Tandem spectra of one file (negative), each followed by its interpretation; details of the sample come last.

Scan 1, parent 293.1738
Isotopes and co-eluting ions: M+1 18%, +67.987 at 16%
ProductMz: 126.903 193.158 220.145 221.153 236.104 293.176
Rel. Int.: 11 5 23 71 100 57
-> Tentative formulas, best first: C17H25O4-, score 0.88. If C17H25O4-: fragments: 221.153 C14H21O2-, 193.158 C13H21O-. RT 17.7 min. Collision energy 25.

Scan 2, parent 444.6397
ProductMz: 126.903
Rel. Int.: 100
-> Reads as inorganic or metal-containing ion. (p = 0.65). RT 17.9 min. Collision energy 25.

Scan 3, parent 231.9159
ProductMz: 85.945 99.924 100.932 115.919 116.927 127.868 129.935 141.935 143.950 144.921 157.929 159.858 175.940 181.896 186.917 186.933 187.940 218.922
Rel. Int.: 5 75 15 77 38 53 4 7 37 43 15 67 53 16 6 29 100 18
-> Reads as inorganic or metal-containing ion. (p = 0.80) The spectrum may be mixed. RT 18.5 min. Collision energy 25.

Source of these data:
Source: Mus musculus
Mass spectrometer: Thermo Q Exactive Plus Orbitrap
Sample: time: 16 weeks; treatment: normal diet; genotype: LBP overexpression knock-in (LBP KI/KI); material: liver; method: negative mode, reversed phase C18; chromatography: Reversed phase; ACQUITY UPLC CSH C18 (100 x 2.1mm,1.7um)
Dataset: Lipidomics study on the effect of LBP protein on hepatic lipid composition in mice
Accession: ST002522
